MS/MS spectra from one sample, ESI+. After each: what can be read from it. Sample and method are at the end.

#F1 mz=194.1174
[58.0656 ... 16 C3H8N+ | 107.0493 ... 2 | 111.9685 ... 1 | 135.0439 ... 52 C8H7O2+ (C3H9N lost) | 136.0473 ... 1 | 138.0663 ... 1 | 194.1174 ... 100 precursor]
Annotation?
Tentatively (4-carboxyphenyl)methyl-trimethylazanium, C[N+](C)(C)Cc1ccc(C(=O)O)cc1 (C11H16NO2, [M]+). tR 5.3 min.
Ranked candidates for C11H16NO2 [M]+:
0.58 (4-carboxyphenyl)methyl-trimethylazanium, C[N+](C)(C)Cc1ccc(C(=O)O)cc1
0.06 (3-carboxyphenyl)methyl-trimethylazanium, C[N+](C)(C)Cc1cccc(C(=O)O)c1
0.36 something else

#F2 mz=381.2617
[72.0024 ... 3 | 80.9480 ... 20 | 171.0629 ... 34 C6H12NaO4+ | 232.9277 ... 3 | 240.9129 ... 4 | 320.9906 ... 3 | 381.2616 ... 100 precursor]
Annotation?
Ion C20H38NaO5+, likely [M+Na]+ of C20H38O5; structure open. Another ion of the same compound would help confirm this. tR 5.4 min.

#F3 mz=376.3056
[57.0705 ... 8 C4H9+ | 59.0495 ... 6 C3H7O+ | 69.0701 ... 8 C5H9+ | 80.9479 ... 7 | 83.0857 ... 10 C6H11+ | 89.0597 ... 49 | 93.0700 ... 8 C7H9+ | 95.0855 ... 35 C7H11+ | 97.0648 ... 6 C6H9O+ | 107.0857 ... 35 C8H11+ | 109.1013 ... 31 C8H13+ | 121.1015 ... 28 C9H13+ | 133.0860 ... 9 | 135.1166 ... 100 C10H15+ | 149.1329 ... 11 C11H17+ | 151.0964 ... 60 C6H15O4+ | 153.1276 ... 23 C10H17O+ | 191.1797 ... 33 C14H23+ | 232.9290 ... 6 | 354.0840 ... 5 | 370.9933 ... 4]
Which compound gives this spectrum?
Ion C20H42NO5+, likely [M+NH4]+ of C20H38O5; structure open. tR 5.4 min.

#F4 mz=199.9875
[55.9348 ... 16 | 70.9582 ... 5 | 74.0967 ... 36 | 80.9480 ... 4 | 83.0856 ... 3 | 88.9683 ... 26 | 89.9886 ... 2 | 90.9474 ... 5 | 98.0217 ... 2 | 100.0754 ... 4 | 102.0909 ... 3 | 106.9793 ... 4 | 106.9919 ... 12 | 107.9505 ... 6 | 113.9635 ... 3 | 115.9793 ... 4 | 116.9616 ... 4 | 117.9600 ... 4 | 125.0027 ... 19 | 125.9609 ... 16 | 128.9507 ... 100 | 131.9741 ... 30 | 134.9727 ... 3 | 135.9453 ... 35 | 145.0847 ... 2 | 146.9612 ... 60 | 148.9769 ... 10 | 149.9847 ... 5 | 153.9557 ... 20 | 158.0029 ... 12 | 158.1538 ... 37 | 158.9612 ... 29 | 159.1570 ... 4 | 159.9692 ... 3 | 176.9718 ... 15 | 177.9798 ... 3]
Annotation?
Likely inorganic or metal-containing ion. tR 5.4 min.

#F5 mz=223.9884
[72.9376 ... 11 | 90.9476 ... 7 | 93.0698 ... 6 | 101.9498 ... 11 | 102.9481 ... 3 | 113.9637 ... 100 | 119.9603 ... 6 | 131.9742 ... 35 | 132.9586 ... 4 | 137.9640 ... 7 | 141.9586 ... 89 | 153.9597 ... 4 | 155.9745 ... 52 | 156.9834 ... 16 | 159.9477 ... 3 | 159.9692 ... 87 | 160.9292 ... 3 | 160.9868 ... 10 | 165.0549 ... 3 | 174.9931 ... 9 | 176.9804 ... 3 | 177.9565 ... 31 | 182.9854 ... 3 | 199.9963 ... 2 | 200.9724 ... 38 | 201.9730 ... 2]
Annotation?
Likely inorganic or metal-containing ion. tR 5.5 min.

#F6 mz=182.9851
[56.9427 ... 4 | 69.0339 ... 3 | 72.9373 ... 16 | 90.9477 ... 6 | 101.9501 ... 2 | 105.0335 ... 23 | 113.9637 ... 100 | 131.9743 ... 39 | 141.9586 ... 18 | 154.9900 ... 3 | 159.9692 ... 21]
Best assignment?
Likely inorganic or metal-containing ion. tR 5.5 min.

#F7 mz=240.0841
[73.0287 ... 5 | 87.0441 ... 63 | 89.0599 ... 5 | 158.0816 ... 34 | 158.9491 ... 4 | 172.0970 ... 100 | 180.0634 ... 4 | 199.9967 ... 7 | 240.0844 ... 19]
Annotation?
Fragments with one fitting formula: 172.0970 C8H14NO3+, 158.0816 C7H12NO3+, 89.0599 C4H9O2+, 87.0441 C4H7O2+. Formula candidates: C9H15NNaO5+, score 0.20. tR 5.5 min.

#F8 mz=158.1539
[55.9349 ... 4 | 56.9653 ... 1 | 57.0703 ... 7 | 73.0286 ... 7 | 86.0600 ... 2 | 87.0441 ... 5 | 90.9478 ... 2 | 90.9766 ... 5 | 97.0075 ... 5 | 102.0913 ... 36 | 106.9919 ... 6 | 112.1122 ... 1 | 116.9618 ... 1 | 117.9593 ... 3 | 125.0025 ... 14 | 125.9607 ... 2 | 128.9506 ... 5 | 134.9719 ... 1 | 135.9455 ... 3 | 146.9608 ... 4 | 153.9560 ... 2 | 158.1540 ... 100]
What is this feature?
Ion C9H20NO+, likely [M+H]+ of C9H19NO; structure open. tR 5.5 min.

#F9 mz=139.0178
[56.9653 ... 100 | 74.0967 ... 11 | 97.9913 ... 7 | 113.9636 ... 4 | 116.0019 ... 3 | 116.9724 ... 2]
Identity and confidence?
Likely inorganic or metal-containing ion. tR 5.5 min.

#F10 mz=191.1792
[55.0547 ... 6 C4H7+ | 57.0702 ... 4 | 69.0701 ... 13 C5H9+ | 79.0541 ... 3 | 80.9453 ... 3 | 83.0857 ... 20 C6H11+ | 91.0540 ... 10 C7H7+ | 93.0698 ... 15 C7H9+ (C7H14 lost) | 100.0247 ... 4 | 105.0699 ... 3 | 105.9629 ... 17 | 107.0855 ... 38 C8H11+ (C6H12 lost) | 109.1009 ... 3 | 116.9662 ... 11 | 119.0855 ... 16 C9H11+ (C5H12 lost) | 121.1012 ... 31 C9H13+ (C5H10 lost) | 123.9641 ... 3 | 128.0192 ... 48 | 133.0645 ... 12 | 135.1167 ... 100 C10H15+ (C4H8 lost) | 136.1196 ... 4 | 139.9821 ... 24 | 140.0295 ... 18 | 146.0294 ... 12 | 149.1322 ... 12 C11H17+ (C3H6 lost) | 149.9527 ... 4 | 167.9768 ... 42 | 168.0251 ... 21 | 191.1793 ... 27 precursor]
Which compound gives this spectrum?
Tentative composition C14H23+. Possibly formed in the source. tR 5.5 min.

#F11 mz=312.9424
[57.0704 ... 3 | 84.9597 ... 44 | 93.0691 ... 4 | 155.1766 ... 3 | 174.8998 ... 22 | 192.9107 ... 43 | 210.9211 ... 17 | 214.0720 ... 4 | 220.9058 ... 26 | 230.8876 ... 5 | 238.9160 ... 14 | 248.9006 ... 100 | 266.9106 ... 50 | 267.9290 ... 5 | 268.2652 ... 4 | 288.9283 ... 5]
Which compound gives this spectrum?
Likely inorganic or metal-containing ion. tR 5.6 min.

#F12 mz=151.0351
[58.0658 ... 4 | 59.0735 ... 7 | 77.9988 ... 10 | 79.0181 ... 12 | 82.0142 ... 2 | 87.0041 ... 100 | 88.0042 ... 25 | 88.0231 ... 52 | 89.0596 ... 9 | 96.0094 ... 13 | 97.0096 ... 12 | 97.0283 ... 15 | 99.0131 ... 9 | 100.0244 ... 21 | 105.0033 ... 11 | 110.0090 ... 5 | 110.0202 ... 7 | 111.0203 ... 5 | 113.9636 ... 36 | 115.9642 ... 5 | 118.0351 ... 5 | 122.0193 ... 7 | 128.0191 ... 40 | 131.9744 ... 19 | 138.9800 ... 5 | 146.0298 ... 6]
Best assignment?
Reads as magnesium adduct ion (MgC5H7N2O2+). tR 5.6 min.

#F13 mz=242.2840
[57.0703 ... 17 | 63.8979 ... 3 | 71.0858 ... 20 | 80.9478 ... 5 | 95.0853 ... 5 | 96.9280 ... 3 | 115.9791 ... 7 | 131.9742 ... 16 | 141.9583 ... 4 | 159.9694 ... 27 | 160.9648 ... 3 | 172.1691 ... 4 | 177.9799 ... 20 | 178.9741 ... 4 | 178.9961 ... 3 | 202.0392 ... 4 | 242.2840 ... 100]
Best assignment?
The ion is C16H36N+. tR 5.6 min.

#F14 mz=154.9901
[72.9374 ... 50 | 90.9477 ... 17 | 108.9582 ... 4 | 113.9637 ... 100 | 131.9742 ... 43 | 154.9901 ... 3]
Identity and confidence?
Likely inorganic or metal-containing ion. tR 5.6 min.

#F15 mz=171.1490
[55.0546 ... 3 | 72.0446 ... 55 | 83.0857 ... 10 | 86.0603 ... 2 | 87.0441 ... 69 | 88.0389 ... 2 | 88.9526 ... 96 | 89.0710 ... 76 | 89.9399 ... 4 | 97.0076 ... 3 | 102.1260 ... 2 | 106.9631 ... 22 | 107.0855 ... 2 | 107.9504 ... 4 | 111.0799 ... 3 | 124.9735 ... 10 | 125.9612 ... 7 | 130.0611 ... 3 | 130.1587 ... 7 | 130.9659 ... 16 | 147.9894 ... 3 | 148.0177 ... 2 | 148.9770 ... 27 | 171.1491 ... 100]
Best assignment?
Ion C9H19N2O+, likely [M+H]+ of C9H18N2O; structure open. tR 5.6 min.

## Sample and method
Source given for the study: food metagenome
Mass spectrometer: maXis
Material: food and beverage
Extract: ethanol
Method: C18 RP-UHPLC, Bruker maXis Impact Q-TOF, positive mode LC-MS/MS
Title: Global Foodomics dataset 3500
